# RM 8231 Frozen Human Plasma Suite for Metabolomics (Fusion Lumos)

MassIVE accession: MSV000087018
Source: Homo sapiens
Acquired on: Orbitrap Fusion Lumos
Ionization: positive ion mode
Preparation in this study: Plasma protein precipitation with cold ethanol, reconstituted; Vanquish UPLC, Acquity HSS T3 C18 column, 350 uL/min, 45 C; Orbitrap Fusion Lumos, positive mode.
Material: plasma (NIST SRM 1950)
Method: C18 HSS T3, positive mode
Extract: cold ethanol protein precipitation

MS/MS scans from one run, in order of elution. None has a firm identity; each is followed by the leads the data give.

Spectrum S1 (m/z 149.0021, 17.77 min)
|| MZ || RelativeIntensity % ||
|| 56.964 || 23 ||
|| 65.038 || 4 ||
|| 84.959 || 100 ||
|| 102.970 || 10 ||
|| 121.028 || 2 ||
Likely inorganic or metal-containing ion.

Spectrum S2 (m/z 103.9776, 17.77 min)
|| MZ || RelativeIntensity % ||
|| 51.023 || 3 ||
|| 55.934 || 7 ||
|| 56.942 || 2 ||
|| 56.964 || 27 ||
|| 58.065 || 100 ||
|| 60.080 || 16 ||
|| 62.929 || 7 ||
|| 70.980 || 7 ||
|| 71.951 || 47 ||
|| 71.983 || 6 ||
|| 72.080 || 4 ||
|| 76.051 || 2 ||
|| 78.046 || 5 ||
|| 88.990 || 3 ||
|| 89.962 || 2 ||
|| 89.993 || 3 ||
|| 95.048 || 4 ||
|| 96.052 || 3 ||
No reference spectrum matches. No formula scored well. Losses from the precursor: CH4O to 71.951.

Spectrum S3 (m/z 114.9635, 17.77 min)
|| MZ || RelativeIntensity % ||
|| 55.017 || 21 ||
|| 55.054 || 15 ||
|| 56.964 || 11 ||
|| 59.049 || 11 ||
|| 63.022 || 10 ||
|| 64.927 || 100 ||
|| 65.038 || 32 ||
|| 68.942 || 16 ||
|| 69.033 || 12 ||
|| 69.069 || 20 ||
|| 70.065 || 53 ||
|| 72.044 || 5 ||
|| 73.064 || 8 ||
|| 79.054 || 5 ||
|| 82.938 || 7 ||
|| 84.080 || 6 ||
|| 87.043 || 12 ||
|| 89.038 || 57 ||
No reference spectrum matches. No formula scored well.

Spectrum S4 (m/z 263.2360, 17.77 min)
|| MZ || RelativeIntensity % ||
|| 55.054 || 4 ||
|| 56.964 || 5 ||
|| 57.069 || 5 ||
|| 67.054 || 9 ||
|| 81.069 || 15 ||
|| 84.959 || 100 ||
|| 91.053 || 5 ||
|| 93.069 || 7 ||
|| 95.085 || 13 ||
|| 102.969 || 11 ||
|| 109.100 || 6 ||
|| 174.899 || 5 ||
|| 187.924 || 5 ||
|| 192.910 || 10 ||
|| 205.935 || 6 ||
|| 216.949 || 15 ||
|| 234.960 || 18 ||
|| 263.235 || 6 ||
Ion formula C18H31O+; adduct and structure open. This scan alone may not settle the call. Some main peaks are unassigned, so the spectrum may be mixed.

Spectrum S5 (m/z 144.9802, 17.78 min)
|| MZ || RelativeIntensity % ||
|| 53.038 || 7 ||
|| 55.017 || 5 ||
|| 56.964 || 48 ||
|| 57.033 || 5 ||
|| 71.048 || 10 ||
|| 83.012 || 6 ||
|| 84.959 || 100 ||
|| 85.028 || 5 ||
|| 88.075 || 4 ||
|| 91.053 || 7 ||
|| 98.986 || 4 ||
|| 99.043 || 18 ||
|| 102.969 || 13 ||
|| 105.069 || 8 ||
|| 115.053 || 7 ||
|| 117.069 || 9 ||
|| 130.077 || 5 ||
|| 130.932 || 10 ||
Likely inorganic or metal-containing ion. This scan alone may not settle the call.

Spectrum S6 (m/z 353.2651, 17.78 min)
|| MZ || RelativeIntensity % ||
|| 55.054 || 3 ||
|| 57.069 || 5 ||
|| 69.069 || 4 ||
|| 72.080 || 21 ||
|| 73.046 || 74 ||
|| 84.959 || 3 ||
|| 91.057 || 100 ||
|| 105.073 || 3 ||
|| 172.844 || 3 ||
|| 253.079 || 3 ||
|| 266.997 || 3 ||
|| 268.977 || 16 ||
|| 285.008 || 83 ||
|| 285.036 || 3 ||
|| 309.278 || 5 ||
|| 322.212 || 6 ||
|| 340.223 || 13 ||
Likely siloxane background ion. This scan alone may not settle the call.

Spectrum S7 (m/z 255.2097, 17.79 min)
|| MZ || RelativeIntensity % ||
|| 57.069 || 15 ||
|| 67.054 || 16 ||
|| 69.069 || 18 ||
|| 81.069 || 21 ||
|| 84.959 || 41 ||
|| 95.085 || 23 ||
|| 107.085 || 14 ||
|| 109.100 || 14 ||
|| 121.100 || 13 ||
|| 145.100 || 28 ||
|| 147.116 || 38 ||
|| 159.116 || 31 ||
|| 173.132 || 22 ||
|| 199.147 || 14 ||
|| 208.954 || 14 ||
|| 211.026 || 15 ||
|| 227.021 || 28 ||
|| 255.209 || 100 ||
Ion formula probably C19H27+.
Assigned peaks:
57.069 C4H9+
67.054 C5H7+
69.069 C5H9+
81.069 C6H9+
95.085 C7H11+
107.085 C8H11+
109.100 C8H13+
121.100 C9H13+
145.100 C11H13+
147.116 C11H15+
159.116 C12H15+ loss of C7H12
173.132 C13H17+ loss of C6H10
199.147 C15H19+ loss of C4H8
255.209 C19H27+ (precursor)

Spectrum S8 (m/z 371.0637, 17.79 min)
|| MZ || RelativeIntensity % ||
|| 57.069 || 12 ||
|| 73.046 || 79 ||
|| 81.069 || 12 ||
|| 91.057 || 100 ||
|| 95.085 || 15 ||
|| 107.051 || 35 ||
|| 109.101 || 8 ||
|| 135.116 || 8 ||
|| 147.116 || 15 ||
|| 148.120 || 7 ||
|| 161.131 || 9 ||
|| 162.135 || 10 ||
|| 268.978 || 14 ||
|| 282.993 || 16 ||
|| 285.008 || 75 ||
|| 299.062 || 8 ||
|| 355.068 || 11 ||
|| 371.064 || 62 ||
Likely siloxane background ion.

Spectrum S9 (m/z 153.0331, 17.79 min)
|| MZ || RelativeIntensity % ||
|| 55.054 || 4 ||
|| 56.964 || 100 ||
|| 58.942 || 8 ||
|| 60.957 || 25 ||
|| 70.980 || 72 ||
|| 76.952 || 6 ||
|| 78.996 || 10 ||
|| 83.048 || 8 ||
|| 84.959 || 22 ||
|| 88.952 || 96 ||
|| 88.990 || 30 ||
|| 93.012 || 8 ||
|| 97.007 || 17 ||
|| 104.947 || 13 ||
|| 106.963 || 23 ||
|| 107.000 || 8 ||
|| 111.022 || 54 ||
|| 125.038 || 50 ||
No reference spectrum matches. No formula scored well. Losses from the precursor: CO to 125.038, C2H2O to 111.022.

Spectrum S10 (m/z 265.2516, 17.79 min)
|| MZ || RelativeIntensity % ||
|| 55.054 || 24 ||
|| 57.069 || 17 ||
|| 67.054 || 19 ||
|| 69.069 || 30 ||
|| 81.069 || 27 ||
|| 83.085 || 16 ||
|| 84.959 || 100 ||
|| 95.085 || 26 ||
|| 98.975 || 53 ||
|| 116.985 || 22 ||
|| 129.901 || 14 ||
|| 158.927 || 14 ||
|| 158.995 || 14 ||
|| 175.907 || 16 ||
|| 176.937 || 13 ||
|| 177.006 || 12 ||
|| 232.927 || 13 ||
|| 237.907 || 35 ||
Ion formula C18H33O+; adduct and structure open. Some main peaks are unassigned, so the spectrum may be mixed.

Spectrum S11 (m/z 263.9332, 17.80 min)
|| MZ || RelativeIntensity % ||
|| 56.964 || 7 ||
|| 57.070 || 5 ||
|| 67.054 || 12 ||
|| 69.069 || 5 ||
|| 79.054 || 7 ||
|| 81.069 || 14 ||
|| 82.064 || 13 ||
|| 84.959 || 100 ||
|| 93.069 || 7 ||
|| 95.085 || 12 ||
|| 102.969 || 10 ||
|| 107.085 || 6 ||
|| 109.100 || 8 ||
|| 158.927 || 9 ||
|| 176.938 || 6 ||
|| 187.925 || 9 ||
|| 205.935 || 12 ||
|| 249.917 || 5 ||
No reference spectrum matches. No formula scored well.

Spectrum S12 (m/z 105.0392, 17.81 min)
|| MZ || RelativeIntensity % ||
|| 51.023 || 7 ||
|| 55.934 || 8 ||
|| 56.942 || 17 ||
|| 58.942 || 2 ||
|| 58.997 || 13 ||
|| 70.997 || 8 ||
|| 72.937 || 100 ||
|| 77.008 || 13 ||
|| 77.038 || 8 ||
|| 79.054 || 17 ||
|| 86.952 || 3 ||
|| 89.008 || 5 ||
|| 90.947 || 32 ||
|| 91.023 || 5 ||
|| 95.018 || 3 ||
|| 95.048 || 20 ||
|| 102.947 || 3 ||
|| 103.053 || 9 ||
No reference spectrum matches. No formula scored well. Losses from the precursor: C2H4 to 77.008, C2H6O to 58.997.

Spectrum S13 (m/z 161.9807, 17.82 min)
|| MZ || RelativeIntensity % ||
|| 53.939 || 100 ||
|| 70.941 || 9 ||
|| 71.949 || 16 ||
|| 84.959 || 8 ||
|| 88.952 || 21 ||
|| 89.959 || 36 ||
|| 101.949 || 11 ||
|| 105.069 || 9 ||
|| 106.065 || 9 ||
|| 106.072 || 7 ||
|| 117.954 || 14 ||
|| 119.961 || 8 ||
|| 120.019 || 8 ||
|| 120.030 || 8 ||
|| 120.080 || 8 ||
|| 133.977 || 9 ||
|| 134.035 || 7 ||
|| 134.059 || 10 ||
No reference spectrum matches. No formula scored well.

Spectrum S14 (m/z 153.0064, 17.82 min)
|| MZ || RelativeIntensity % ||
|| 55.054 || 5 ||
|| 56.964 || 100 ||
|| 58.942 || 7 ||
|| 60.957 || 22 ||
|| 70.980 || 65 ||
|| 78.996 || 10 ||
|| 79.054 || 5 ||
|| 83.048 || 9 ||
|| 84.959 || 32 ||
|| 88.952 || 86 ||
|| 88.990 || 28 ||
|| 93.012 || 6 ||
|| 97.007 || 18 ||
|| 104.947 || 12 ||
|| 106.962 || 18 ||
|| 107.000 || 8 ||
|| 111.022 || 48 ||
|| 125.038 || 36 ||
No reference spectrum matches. No formula scored well. Losses from the precursor: CH2O2 + H2O to 88.990.

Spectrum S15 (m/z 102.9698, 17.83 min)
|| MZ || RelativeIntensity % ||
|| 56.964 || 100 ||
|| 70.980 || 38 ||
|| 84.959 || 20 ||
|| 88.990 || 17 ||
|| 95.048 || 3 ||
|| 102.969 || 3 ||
Reads as calcium adduct ion (CaCH3O3+).

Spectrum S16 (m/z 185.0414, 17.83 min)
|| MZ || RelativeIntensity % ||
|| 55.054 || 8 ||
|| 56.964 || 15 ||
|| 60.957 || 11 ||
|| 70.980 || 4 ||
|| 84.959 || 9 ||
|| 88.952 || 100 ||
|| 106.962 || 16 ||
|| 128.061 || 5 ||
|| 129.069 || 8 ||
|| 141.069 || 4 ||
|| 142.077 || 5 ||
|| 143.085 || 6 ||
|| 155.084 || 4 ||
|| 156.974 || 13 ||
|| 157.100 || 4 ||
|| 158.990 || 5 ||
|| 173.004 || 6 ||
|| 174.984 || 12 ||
Ion formula probably C6H10NaO5+. The call may need more than this one scan. Some main peaks are unassigned, so the spectrum may be mixed.

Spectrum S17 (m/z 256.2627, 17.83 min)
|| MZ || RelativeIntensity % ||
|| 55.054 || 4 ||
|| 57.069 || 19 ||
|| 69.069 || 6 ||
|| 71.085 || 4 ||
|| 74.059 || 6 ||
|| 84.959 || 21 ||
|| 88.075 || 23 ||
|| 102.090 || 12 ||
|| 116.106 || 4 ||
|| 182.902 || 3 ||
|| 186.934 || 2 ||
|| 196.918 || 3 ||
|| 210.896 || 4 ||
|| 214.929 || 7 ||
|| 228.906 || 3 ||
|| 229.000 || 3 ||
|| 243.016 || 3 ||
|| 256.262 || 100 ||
[M+H]+ of C16H33NO; probably Palmitamide, CCCCCCCCCCCCCCCC(N)=O or a near isomer.
Assigned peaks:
55.054 C4H7+
57.069 C4H9+
69.069 C5H9+
71.085 C5H11+
74.059 C3H8NO+
88.075 C4H10NO+
102.090 C5H12NO+
116.106 C6H14NO+
256.262 C16H34NO+ (precursor)
Chance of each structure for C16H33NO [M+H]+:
Palmitamide, CCCCCCCCCCCCCCCC(N)=O (0.32)
something else (0.68)

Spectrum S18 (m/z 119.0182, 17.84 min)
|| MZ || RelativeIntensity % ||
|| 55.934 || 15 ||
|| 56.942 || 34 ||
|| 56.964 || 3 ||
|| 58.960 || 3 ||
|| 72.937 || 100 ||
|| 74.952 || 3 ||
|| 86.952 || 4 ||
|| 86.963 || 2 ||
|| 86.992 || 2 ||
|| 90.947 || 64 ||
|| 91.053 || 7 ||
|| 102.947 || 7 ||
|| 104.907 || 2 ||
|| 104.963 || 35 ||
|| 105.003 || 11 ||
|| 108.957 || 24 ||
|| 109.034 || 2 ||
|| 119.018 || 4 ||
Likely inorganic or metal-containing ion.

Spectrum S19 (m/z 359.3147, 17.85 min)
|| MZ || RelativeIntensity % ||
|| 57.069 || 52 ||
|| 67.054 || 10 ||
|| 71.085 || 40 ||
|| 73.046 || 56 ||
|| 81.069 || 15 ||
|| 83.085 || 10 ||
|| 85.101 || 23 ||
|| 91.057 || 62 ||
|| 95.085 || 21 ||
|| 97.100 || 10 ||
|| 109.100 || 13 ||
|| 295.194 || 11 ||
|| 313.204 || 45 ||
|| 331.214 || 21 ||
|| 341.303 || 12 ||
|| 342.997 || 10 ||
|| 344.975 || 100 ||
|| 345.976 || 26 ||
Ion formula C21H43O4+; adduct and structure open. Some main peaks are unassigned, so the spectrum may be mixed.

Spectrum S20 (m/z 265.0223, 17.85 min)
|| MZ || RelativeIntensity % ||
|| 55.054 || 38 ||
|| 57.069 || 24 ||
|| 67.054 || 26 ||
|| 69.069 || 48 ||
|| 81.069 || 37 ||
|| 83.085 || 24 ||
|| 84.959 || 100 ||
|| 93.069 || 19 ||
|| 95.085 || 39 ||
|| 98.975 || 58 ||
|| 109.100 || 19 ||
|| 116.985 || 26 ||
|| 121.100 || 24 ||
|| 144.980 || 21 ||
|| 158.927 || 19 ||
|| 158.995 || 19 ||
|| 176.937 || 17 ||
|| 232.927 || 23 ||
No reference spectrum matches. No formula scored well. Losses from the precursor: C6H12O6 to 84.959. By mass alone: 57.069 C4H9+, 55.054 C4H7+.

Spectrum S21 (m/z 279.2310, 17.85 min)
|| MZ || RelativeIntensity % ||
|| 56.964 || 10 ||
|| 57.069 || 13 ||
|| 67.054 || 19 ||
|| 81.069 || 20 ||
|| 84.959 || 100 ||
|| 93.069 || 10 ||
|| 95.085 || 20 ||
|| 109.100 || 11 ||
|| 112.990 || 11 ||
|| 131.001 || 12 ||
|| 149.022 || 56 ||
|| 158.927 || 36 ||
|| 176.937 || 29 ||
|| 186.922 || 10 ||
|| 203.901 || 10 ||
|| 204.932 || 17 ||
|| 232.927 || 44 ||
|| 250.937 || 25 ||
Ion formula probably C18H31O2+. Some main peaks are unassigned, so the spectrum may be mixed.

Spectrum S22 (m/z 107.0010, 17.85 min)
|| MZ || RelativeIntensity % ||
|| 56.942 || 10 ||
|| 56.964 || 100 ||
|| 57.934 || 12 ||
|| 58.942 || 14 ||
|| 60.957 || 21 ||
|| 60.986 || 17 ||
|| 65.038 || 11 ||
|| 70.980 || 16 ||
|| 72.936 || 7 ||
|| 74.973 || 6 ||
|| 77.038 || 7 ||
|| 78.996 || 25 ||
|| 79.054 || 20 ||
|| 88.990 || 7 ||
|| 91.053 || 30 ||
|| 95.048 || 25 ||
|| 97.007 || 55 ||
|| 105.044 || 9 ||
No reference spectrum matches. No formula scored well. Losses from the precursor: 2 H2O to 70.980.

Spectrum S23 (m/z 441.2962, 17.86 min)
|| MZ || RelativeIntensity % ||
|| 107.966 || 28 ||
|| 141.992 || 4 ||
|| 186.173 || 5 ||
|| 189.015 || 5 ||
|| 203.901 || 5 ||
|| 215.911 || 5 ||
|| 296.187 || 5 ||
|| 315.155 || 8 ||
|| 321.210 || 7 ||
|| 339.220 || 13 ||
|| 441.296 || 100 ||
Ion formula probably C26H42NaO4+.

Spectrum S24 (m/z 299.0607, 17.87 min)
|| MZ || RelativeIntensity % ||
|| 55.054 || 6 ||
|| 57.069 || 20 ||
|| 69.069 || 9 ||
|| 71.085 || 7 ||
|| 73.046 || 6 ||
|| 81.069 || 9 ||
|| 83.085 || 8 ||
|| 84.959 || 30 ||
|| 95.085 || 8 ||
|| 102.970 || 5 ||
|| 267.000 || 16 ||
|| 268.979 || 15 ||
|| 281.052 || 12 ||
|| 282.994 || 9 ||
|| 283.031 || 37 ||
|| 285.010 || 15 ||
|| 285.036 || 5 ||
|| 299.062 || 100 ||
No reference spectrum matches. No formula scored well. By mass alone: 95.085 C7H11+, 83.085 C6H11+, 81.069 C6H9+, 71.085 C5H11+, 69.069 C5H9+, 57.069 C4H9+, 55.054 C4H7+.

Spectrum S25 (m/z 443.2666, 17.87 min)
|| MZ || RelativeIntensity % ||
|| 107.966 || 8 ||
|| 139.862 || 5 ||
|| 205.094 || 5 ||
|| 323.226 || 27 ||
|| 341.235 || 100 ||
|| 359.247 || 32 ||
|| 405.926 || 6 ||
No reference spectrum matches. Ranked ion formulas (unconfirmed): C21H39N4O4S+ (78% of fragment height).
